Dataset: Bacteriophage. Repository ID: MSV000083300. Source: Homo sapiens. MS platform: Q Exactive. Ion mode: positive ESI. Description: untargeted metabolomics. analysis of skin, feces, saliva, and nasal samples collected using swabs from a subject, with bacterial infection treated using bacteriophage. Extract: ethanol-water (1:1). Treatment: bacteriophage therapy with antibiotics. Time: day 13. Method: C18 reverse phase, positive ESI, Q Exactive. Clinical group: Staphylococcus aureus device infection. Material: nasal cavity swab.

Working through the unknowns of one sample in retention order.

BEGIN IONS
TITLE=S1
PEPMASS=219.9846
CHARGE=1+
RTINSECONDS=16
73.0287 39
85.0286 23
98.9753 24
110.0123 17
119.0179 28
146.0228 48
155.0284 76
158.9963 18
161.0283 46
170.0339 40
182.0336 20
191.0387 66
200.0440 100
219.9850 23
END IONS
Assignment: No annotation.

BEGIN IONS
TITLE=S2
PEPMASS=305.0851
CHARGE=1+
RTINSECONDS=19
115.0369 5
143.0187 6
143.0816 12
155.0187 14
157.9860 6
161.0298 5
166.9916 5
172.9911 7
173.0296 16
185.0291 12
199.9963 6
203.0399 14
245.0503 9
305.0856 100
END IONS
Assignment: Low-mass fragments fit 143.0816 C6H11N2O2+.

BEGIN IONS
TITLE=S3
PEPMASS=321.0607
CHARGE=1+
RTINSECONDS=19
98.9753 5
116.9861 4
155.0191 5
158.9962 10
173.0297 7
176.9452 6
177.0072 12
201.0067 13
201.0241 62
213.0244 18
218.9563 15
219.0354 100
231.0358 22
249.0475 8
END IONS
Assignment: Reads as metal adduct ion.

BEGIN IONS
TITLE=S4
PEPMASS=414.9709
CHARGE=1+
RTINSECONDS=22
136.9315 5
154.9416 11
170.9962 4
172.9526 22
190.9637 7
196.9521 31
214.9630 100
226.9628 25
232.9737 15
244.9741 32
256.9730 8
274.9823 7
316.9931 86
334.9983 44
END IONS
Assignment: Reads as inorganic or metal-containing ion.

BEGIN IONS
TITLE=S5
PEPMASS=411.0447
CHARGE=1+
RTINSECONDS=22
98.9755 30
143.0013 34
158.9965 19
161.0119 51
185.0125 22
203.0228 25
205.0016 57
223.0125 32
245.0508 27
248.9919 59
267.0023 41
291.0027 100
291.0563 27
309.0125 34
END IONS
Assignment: Losses from the precursor: C6H10O5 to 248.9919.

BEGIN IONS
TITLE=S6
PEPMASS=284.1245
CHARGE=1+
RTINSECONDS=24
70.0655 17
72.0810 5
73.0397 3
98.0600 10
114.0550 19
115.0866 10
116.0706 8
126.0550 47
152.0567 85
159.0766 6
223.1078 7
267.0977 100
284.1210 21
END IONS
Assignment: Losses from the precursor: NH3 to 267.0977. Low-mass fragments fit 159.0766 C6H11N2O3+, 126.0550 C6H8NO2+, 116.0706 C5H10NO2+, 115.0866 C5H11N2O+, 114.0550 C5H8NO2+, 98.0600 C5H8NO+, 72.0810 C4H10N+, 70.0655 C4H8N+. Often a marker: 70.0655 (proline immonium); isomers are possible.

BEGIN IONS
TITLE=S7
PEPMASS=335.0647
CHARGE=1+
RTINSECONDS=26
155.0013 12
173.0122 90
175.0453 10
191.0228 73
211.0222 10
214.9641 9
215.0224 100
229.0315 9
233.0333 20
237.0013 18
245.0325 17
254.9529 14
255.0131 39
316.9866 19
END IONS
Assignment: Losses from the precursor: C6H10O5 to 173.0122, C6H12O6 to 155.0013.

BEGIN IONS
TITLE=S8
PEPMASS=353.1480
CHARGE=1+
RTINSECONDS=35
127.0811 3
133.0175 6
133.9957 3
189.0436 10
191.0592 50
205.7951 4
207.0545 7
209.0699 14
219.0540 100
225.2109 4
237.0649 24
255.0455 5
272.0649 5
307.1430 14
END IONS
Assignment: Candidate ion formulas, none certain: C12H25N4O6S+ 0.16. Losses from the precursor: CH2O2 to 307.1430.

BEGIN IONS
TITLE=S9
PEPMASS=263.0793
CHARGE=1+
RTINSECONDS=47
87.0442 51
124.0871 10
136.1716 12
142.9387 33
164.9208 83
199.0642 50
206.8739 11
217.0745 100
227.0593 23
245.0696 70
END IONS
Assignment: Losses from the precursor: H2O to 245.0696, 2 H2O to 227.0593, CH2O2 to 217.0745, CH2O2 + H2O to 199.0642. Low-mass fragments fit 124.0871 C6H10N3+, 87.0442 C4H7O2+.

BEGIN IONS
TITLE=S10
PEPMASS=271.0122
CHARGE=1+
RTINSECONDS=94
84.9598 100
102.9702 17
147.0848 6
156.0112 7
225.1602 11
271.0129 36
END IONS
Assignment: Reads as inorganic or metal-containing ion.

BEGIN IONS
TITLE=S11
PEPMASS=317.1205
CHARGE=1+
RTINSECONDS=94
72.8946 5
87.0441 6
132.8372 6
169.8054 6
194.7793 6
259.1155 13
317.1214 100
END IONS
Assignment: Tentative composition C12H22NaO8+.

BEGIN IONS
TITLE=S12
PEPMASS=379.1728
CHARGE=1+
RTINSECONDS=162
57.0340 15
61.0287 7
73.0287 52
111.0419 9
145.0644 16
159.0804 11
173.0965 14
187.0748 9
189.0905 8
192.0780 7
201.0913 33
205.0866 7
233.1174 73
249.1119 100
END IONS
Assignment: Candidate ion formulas, none certain: C18H28NaO7+ 0.23. Low-mass fragments fit 145.0644 C10H9O+, 73.0287 C3H5O2+, 61.0287 C2H5O2+.

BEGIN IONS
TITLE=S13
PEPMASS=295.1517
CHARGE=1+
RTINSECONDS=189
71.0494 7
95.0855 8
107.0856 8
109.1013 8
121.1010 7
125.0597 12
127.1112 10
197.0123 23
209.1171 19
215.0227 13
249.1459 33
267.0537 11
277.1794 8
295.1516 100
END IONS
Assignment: Tentative composition C14H24NaO5+. This spectrum alone may not be enough to confirm it.
Annotated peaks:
71.0494 C4H7O+
95.0855 C7H11+
107.0856 C8H11+
109.1013 C8H13+
121.1010 C9H13+
125.0597 C7H9O2+
127.1112 C8H15O+
209.1171 C12H17O3+ (C2H7NaO2 lost)
249.1459 C13H22NaO3+ (CH2O2 lost)
295.1516 precursor

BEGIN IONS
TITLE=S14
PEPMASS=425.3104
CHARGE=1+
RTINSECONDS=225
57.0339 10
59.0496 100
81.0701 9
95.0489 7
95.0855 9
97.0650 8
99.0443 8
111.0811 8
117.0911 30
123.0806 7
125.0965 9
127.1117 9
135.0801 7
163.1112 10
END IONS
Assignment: [M+H]+ of C21H44O8, probably PPG (7), CC(O)COC(C)COC(C)COC(C)COC(C)COC(C)COC(C)CO.
Ranked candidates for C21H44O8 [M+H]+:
PPG (7), CC(O)COC(C)COC(C)COC(C)COC(C)COC(C)COC(C)CO: 0.78
other: 0.22
Annotated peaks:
57.0339 C3H5O+
59.0496 C3H7O+
81.0701 C6H9+
95.0489 C6H7O+
95.0855 C7H11+
97.0650 C6H9O+
99.0443 C5H7O2+
111.0811 C7H11O+
117.0911 C6H13O2+
123.0806 C8H11O+
125.0965 C8H13O+
127.1117 C8H15O+
135.0801 C9H11O+
163.1112 C11H15O+

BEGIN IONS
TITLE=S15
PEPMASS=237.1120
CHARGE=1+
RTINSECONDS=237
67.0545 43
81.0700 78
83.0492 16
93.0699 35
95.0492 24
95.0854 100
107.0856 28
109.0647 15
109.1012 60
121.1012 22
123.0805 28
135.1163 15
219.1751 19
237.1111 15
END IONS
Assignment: Ion C13H17O4+, likely [M+H]+ of C13H16O4; structure open.
Annotated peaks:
67.0545 C5H7+
81.0700 C6H9+
83.0492 C5H7O+
93.0699 C7H9+
95.0492 C6H7O+
95.0854 C7H11+
107.0856 C8H11+
109.0647 C7H9O+
109.1012 C8H13+
121.1012 C9H13+
123.0805 C8H11O+
135.1163 C10H15+
237.1111 precursor

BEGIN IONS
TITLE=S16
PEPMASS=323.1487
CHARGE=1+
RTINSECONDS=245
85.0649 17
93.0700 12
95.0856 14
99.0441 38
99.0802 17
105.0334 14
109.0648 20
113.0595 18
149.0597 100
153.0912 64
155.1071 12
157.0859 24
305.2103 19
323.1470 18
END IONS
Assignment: Ion C17H23O6+, likely [M+H]+ of C17H22O6; structure open.
Annotated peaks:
85.0649 C5H9O+
93.0700 C7H9+
95.0856 C7H11+
99.0441 C5H7O2+
99.0802 C6H11O+
105.0334 C7H5O+
109.0648 C7H9O+
113.0595 C6H9O2+
149.0597 C9H9O2+
153.0912 C9H13O2+
155.1071 C9H15O2+
157.0859 C8H13O3+
323.1470 precursor

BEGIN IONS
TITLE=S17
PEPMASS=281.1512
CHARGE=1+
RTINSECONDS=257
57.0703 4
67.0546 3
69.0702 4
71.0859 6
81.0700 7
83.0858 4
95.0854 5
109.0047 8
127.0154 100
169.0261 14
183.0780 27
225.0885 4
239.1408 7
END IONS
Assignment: Tentative composition C17H22NaO2+. Another ion of the same compound would help confirm this.
Annotated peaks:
57.0703 C4H9+
71.0859 C5H11+
81.0700 C6H9+
95.0854 C7H11+
127.0154 C7H4NaO+
169.0261 C9H6NaO2+
183.0780 C11H12NaO+ (C6H10O lost)
225.0885 C13H14NaO2+ (C4H8 lost)
239.1408 C15H20NaO+ (C2H2O lost)

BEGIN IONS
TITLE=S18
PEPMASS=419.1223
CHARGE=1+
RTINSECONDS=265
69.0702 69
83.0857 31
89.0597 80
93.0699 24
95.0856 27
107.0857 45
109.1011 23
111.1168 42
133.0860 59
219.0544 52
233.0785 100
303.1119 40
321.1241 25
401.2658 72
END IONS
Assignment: Low-mass fragments fit 133.0860 C6H13O3+, 111.1168 C8H15+, 109.1011 C8H13+, 107.0857 C8H11+, 95.0856 C7H11+, 93.0699 C7H9+, 89.0597 C4H9O2+, 83.0857 C6H11+, 69.0702 C5H9+. Often a marker: 133.0860 (polyethylene glycol unit), 89.0597 (polyethylene glycol unit); isomers are possible.

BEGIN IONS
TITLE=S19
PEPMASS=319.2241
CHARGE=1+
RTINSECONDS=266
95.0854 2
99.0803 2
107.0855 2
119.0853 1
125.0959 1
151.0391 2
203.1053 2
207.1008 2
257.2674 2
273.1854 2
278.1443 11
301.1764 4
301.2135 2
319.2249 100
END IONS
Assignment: Ion formula C18H32NaO3+; adduct and structure open. Another ion of the same compound would help confirm this.

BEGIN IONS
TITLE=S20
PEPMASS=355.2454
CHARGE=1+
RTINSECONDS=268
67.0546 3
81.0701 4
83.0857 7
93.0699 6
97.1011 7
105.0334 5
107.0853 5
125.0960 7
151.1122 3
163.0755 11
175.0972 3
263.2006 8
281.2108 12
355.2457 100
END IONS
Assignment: Tentative composition C18H36NaO5+. Another ion of the same compound would help confirm this.
Annotated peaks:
67.0546 C5H7+
81.0701 C6H9+
83.0857 C6H11+
93.0699 C7H9+
97.1011 C7H13+
105.0334 C7H5O+
107.0853 C8H11+
125.0960 C8H13O+
151.1122 C10H15O+
175.0972 C8H15O4+
263.2006 C17H27O2+ (CH9NaO3 lost)
281.2108 C17H29O3+ (CH7NaO2 lost)
355.2457 precursor

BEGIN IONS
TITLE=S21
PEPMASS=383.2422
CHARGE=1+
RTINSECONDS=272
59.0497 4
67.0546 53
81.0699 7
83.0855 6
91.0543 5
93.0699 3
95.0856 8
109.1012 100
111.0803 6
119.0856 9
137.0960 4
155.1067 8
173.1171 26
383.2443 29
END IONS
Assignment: Tentative composition C21H35O6+. This spectrum alone may not be enough to confirm it.
Annotated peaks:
67.0546 C5H7+
81.0699 C6H9+
83.0855 C6H11+
91.0543 C7H7+
95.0856 C7H11+
109.1012 C8H13+
111.0803 C7H11O+
119.0856 C9H11+
137.0960 C9H13O+
155.1067 C9H15O2+
173.1171 C9H17O3+
383.2443 precursor

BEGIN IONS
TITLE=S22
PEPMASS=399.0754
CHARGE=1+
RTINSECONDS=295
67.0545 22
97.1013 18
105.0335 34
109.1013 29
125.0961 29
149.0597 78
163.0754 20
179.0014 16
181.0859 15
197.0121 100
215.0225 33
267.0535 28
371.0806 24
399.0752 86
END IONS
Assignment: Candidate ion formulas, none certain: C17H17ClFN2O6+ 0.11. Losses from the precursor: CO to 371.0806. Low-mass fragments fit 125.0961 C8H13O+, 109.1013 C8H13+, 97.1013 C7H13+, 67.0545 C5H7+.

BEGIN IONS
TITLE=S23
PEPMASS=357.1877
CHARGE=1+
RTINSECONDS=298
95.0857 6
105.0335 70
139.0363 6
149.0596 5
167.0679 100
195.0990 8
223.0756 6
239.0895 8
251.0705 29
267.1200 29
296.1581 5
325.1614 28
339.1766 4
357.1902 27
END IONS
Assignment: Candidate ion formulas, none certain: C16H30NaO7+ 0.22. Losses from the precursor: CH4O to 325.1614. Low-mass fragments fit 95.0857 C7H11+.

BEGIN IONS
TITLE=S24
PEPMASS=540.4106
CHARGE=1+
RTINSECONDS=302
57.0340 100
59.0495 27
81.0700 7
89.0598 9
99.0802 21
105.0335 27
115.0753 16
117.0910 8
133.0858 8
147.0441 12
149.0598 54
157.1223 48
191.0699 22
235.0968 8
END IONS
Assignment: Ion C27H58NO9+, likely [M+NH4]+ of C27H54O9; structure open. Class: Organooxygen compounds. This scan alone may not settle the call.
Ranked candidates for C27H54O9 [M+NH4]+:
C=CCOCC(C)OCC(C)OCC(C)OCC(C)OCC(C)OCC(C)OCC(C)OCC(C)O (in silico): 0.16
other: 0.84
Annotated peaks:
57.0340 C3H5O+
59.0495 C3H7O+
81.0700 C6H9+
89.0598 C4H9O2+
99.0802 C6H11O+
105.0335 C7H5O+
115.0753 C6H11O2+
117.0910 C6H13O2+
133.0858 C6H13O3+
147.0441 C9H7O2+
149.0598 C9H9O2+
157.1223 C9H17O2+
191.0699 C11H11O3+
235.0968 C13H15O4+

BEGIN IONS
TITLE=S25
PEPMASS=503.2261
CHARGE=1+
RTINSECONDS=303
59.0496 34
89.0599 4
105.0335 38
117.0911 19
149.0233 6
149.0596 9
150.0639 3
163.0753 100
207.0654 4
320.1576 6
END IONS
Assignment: Ion C27H35O9+, likely [M+H]+ of C27H34O9; structure open. Another ion of the same compound would help confirm this.
Annotated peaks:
59.0496 C3H7O+
89.0599 C4H9O2+
105.0335 C7H5O+
117.0911 C6H13O2+
149.0233 C8H5O3+
149.0596 C9H9O2+
163.0753 C10H11O2+
207.0654 C11H11O4+

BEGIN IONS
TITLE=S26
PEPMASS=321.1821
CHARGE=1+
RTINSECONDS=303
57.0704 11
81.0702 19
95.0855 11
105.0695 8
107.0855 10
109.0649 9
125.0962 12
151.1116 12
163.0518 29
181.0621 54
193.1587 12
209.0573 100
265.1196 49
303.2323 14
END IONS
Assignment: Candidate ion formulas, none certain: C15H30O5P+ 0.18. Losses from the precursor: C4H8 to 265.1196. Low-mass fragments fit 151.1116 C10H15O+, 125.0962 C8H13O+, 109.0649 C7H9O+, 107.0855 C8H11+, 105.0695 C8H9+, 95.0855 C7H11+, 81.0702 C6H9+.

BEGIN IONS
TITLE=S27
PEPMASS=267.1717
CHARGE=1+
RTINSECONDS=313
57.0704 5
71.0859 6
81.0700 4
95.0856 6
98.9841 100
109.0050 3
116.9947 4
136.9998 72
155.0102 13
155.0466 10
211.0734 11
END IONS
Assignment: [M+H]+ of C12H27O4P; best candidate, uncertain: Tributyl phosphate, CCCCOP(=O)(OCCCC)OCCCC. Class: Organic phosphoric acids and derivatives.
Ranked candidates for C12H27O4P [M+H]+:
Tributyl phosphate, CCCCOP(=O)(OCCCC)OCCCC: 0.55
Triisobutyl phosphate, CC(C)COP(=O)(OCC(C)C)OCC(C)C: 0.05
other: 0.40
Annotated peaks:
57.0704 C4H9+
71.0859 C5H11+
81.0700 C6H9+
95.0856 C7H11+
98.9841 H4O4P+
155.0466 C4H12O4P+

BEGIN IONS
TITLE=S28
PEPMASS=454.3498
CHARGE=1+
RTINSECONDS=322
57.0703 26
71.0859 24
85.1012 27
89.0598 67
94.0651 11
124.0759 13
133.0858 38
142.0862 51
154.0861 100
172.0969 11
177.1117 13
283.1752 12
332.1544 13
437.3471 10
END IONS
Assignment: Candidate ion formulas, none certain: C24H49NNaO5+ 0.13. Low-mass fragments fit 172.0969 C8H14NO3+, 154.0861 C8H12NO2+, 142.0862 C7H12NO2+, 133.0858 C6H13O3+, 124.0759 C7H10NO+, 94.0651 C6H8N+, 89.0598 C4H9O2+, 85.1012 C6H13+, 71.0859 C5H11+, 57.0703 C4H9+. Often a marker: 133.0858 (polyethylene glycol unit), 89.0598 (polyethylene glycol unit); isomers are possible.

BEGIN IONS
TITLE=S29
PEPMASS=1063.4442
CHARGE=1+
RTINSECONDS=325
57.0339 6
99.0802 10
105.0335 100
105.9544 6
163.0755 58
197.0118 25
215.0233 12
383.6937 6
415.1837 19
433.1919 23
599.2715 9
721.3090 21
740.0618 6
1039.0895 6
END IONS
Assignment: Low-mass fragments fit 99.0802 C6H11O+, 57.0339 C3H5O+.
